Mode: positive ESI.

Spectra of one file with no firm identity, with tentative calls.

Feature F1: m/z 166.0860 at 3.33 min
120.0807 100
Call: [M+H]+ of C9H11NO2, probably Phenylalanine, NC(Cc1ccccc1)C(=O)O. Confidence 0.75.
Structure candidates for C9H11NO2 [M+H]+, most likely first: Phenylalanine, NC(Cc1ccccc1)C(=O)O, p=75% | none of these, p=25%
Assigned peaks: 120.0807 C8H10N+ phenylalanine immonium

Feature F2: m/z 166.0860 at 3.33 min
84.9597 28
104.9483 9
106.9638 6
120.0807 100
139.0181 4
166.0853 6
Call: [M+H]+ of C9H11NO2, probably Phenylalanine, NC(Cc1ccccc1)C(=O)O. Confidence 0.80.
Structure candidates for C9H11NO2 [M+H]+, most likely first: Phenylalanine, NC(Cc1ccccc1)C(=O)O, p=80% | none of these, p=20%
Assigned peaks: 120.0807 C8H10N+ phenylalanine immonium | 166.0853 precursor

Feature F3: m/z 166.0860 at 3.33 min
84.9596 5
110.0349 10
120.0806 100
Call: [M+H]+ of C9H11NO2, probably Phenylalanine, NC(Cc1ccccc1)C(=O)O. Confidence 0.74.
Structure candidates for C9H11NO2 [M+H]+, most likely first: Phenylalanine, NC(Cc1ccccc1)C(=O)O, p=74% | none of these, p=26%
Assigned peaks: 120.0806 C8H10N+ phenylalanine immonium

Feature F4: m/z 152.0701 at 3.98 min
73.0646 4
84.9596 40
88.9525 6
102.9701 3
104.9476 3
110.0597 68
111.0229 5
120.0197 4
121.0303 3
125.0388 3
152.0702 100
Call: Ion formula probably C8H10NO2+. Confidence 0.80.
Structure candidates for C8H9NO2 [M+H]+, most likely first: Acetaminophen, CC(=O)Nc1ccc(O)cc1, p=32% | none of these, p=68%
Assigned peaks: 110.0597 C6H8NO+ loss of C2H2O | 152.0702 precursor

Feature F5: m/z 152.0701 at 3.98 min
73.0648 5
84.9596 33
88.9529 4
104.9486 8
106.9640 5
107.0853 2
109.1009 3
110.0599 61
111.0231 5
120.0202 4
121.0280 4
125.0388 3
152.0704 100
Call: Ion formula probably C8H10NO2+. Confidence 0.80.
Structure candidates for C8H9NO2 [M+H]+, most likely first: Acetaminophen, CC(=O)Nc1ccc(O)cc1, p=33% | none of these, p=67%
Assigned peaks: 110.0599 C6H8NO+ loss of C2H2O | 121.0280 C7H5O2+ loss of CH5N | 152.0704 precursor

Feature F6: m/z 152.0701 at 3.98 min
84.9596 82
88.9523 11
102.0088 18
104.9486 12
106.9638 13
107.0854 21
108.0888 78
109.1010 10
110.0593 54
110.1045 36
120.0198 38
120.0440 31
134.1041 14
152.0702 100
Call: C8H10NO2+; most likely C8H9NO2 as [M+H]+. No structure assigned.

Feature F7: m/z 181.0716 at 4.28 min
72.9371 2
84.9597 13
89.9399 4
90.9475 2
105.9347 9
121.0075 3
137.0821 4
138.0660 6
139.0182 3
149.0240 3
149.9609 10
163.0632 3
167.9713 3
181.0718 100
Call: Ion formula probably C7H9N4O2+.

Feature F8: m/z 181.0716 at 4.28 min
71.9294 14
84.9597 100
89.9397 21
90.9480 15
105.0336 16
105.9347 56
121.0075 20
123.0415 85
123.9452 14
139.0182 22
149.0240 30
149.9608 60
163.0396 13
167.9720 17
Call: No formula scored well. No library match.

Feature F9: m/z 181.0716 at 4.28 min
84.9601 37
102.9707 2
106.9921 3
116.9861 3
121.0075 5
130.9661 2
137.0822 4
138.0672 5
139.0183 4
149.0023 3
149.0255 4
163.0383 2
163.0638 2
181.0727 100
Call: Ion formula probably C7H9N4O2+. A better scan would help confirm this.

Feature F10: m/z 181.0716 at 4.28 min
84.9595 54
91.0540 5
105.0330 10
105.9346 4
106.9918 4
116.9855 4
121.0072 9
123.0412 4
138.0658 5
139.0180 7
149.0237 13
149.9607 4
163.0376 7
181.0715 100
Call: Ion formula probably C7H9N4O2+. A better scan would help confirm this.

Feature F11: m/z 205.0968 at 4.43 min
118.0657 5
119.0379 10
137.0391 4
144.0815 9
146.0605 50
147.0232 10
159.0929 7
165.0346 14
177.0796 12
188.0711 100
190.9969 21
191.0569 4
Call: C11H13N2O2+; most likely C11H12N2O2 as [M+H]+. No structure assigned. Confidence 0.80.
Structure candidates for C11H12N2O2 [M+H]+, most likely first: 2-(1H-indol-3-ylmethylamino)acetic acid, O=C(O)CNCc1c[nH]c2ccccc12, p=22% | Tryptophan, NC(Cc1c[nH]c2ccccc12)C(=O)O, p=21% | none of these, p=57%
Assigned peaks: 118.0657 C8H8N+ loss of C3H5NO2 | 144.0815 C10H10N+ loss of CH3NO2 | 146.0605 C9H8NO+ loss of C2H5NO | 188.0711 C11H10NO2+ loss of NH3

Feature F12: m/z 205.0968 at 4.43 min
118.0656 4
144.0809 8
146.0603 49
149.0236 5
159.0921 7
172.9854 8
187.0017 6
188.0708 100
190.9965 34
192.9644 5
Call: [M+H]+ of C11H12N2O2, probably Tryptophan, NC(Cc1c[nH]c2ccccc12)C(=O)O. Likely class: Indoles and derivatives. Confidence 0.80.
Structure candidates for C11H12N2O2 [M+H]+, most likely first: Tryptophan, NC(Cc1c[nH]c2ccccc12)C(=O)O, p=80% | none of these, p=20%
Assigned peaks: 118.0656 C8H8N+ from *c1c[nH]c2ccccc12 | 144.0809 C10H10N+ loss of CH3NO2 | 146.0603 C9H8NO+ loss of C2H5NO | 159.0921 C10H11N2+ tryptophan immonium | 188.0708 C11H10NO2+ loss of NH3

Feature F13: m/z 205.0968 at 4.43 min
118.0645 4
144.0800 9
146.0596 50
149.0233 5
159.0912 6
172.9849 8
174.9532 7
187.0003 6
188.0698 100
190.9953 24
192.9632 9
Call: C11H13N2O2+; most likely C11H12N2O2 as [M+H]+. No structure assigned. A better scan would help confirm this. Confidence 0.75.
Structure candidates for C11H12N2O2 [M+H]+, most likely first: 2-(1H-indol-3-ylmethylamino)acetic acid, O=C(O)CNCc1c[nH]c2ccccc12, p=20% | Tryptophan, NC(Cc1c[nH]c2ccccc12)C(=O)O, p=19% | none of these, p=61%
Assigned peaks: 118.0645 C8H8N+ loss of C3H5NO2 | 144.0800 C10H10N+ loss of CH3NO2 | 146.0596 C9H8NO+ loss of C2H5NO | 159.0912 C10H11N2+ loss of CH2O2 | 188.0698 C11H10NO2+ loss of NH3

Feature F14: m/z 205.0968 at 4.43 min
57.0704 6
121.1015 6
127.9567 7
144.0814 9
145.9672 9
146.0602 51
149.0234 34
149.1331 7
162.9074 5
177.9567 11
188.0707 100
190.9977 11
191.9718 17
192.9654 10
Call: C11H13N2O2+; most likely C11H12N2O2 as [M+H]+. No structure assigned. Confidence 0.81.
Structure candidates for C11H12N2O2 [M+H]+, most likely first: 2-(1H-indol-3-ylmethylamino)acetic acid, O=C(O)CNCc1c[nH]c2ccccc12, p=21% | Tryptophan, NC(Cc1c[nH]c2ccccc12)C(=O)O, p=19% | none of these, p=60%
Assigned peaks: 57.0704 C4H9+ | 121.1015 C9H13+ loss of C2N2O2 | 144.0814 C10H10N+ loss of CH3NO2 | 146.0602 C9H8NO+ loss of C2H5NO | 188.0707 C11H10NO2+ loss of NH3

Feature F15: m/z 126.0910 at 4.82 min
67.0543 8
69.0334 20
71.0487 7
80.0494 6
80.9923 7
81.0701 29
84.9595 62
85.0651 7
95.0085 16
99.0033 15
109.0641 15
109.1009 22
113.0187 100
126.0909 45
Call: Ion formula probably C7H12NO+. Some main peaks are unassigned, so the spectrum may be mixed.

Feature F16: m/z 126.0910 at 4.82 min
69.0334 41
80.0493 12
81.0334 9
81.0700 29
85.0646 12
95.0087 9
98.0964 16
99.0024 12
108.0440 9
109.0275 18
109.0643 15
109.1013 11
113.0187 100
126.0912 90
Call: Ion formula probably C7H12NO+.

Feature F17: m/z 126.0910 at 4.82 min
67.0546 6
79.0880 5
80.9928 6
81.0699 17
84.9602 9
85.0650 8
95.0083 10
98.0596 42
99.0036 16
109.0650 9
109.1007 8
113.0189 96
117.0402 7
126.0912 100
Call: Ion formula probably C7H12NO+.

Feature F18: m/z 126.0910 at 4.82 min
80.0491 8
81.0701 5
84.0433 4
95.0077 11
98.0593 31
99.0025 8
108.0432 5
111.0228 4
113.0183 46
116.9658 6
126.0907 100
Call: Ion formula probably C7H12NO+.

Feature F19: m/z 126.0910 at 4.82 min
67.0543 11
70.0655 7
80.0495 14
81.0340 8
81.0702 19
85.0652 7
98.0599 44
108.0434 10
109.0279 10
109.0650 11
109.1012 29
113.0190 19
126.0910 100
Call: C7H12NO+; most likely C7H11NO as [M+H]+. No structure assigned. Confidence 0.75.
Structure candidates for C7H11NO [M+H]+, most likely first: 3-Quinuclidone, O=C1CN2CCC1CC2, p=6% | 5-ethenyl-5-methylpyrrolidin-2-one, C=CC1(C)CCC(=O)N1, p=6% | none of these, p=88%
Assigned peaks: 67.0543 C5H7+ loss of C2H5NO | 70.0655 C4H8N+ loss of C3H4O | 80.0495 C5H6N+ loss of C2H6O | 81.0340 C5H5O+ loss of C2H7N | 81.0702 C6H9+ loss of CH3NO | 85.0652 C5H9O+ loss of C2H3N | 98.0599 C5H8NO+ loss of C2H4 | 109.0650 C7H9O+ loss of NH3 | 126.0910 precursor

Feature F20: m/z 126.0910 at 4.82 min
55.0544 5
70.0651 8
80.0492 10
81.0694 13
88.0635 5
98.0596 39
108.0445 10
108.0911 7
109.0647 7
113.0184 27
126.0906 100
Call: Ion formula probably C7H12NO+. Confidence 0.61.
Assigned peaks: 55.0544 C4H7+ loss of C3H5NO | 70.0651 C4H8N+ loss of C3H4O | 80.0492 C5H6N+ loss of C2H6O | 81.0694 C6H9+ loss of CH3NO | 98.0596 C5H8NO+ loss of C2H4 | 109.0647 C7H9O+ loss of NH3 | 126.0906 precursor

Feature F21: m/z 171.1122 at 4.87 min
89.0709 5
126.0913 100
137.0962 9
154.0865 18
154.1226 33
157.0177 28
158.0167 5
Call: [M+H]+ of C8H14N2O2, probably Levetiracetam, CCC(C(N)=O)N1CCCC1=O. A better scan would help confirm this. Confidence 0.88.
Structure candidates for C8H14N2O2 [M+H]+, most likely first: Levetiracetam, CCC(C(N)=O)N1CCCC1=O, p=88% | none of these, p=12%
Assigned peaks: 89.0709 C3H9N2O+ loss of C5H6O | 126.0913 C7H12NO+ loss of CH3NO | 154.0865 C8H12NO2+ loss of NH3

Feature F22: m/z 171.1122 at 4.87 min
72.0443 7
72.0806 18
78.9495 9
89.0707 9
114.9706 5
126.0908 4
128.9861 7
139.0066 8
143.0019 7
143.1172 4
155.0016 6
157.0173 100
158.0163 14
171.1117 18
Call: The ion is C8H15N2O2+. A better scan would help confirm this. Some main peaks are unassigned, so the spectrum may be mixed.

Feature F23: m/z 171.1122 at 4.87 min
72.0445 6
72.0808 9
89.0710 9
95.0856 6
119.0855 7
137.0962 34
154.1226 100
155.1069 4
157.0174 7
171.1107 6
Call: Ion formula probably C8H15N2O2+. Some main peaks are unassigned, so the spectrum may be mixed.

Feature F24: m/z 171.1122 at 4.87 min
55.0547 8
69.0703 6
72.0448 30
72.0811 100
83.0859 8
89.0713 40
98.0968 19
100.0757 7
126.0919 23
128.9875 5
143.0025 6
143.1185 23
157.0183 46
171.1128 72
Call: C8H15N2O2+; most likely C8H14N2O2 as [M+H]+. No structure assigned. Likely class: Carboxylic acids and derivatives. Confidence 0.84.
Structure candidates for C8H14N2O2 [M+H]+, most likely first: 2-methyl-5-propan-2-yl-2,5-dihydropyrazine-3,6-diol, CC1N=C(O)C(C(C)C)N=C1O, p=35% | none of these, p=65%
Assigned peaks: 55.0547 C4H7+ | 69.0703 C5H9+ | 72.0448 C3H6NO+ loss of C5H9NO | 72.0811 C4H10N+ loss of C4H5NO2 | 83.0859 C6H11+ loss of C2H4N2O2 | 89.0713 C3H9N2O+ loss of C5H6O | 98.0968 C6H12N+ loss of C2H3NO2 | 100.0757 C5H10NO+ loss of C3H5NO | 126.0919 C7H12NO+ loss of CH3NO | 143.1185 C7H15N2O+ loss of CO | 171.1128 precursor

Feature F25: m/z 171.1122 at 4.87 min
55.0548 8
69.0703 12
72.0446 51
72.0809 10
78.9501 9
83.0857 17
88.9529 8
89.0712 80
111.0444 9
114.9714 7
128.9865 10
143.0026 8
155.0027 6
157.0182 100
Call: Ion formula probably C8H15N2O2+. Confidence 0.51.
Assigned peaks: 55.0548 C4H7+ | 69.0703 C5H9+ | 72.0446 C3H6NO+ loss of C5H9NO | 72.0809 C4H10N+ loss of C4H5NO2 | 83.0857 C6H11+ loss of C2H4N2O2 | 89.0712 C3H9N2O+ loss of C5H6O | 111.0444 C6H7O2+ loss of C2H8N2

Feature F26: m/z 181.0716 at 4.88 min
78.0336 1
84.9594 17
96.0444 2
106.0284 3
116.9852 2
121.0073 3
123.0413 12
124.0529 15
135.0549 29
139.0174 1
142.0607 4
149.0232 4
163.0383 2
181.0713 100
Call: The ion is C7H9N4O2+.

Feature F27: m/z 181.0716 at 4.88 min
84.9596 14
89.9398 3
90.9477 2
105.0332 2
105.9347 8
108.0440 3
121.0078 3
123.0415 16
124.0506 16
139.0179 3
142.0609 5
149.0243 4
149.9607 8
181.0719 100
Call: C7H9N4O2+; most likely C7H8N4O2 as [M+H]+. No structure assigned.

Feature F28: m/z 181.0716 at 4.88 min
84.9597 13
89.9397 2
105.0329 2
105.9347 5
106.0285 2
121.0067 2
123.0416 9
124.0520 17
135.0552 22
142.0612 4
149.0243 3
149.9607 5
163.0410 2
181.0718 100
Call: The ion is C7H9N4O2+.

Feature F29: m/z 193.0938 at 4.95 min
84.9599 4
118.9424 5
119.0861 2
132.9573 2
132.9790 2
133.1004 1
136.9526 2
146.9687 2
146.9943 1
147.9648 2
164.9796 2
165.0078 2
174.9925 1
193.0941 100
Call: Ion formula probably C8H14N2NaO2+. This ion alone may not settle the call.
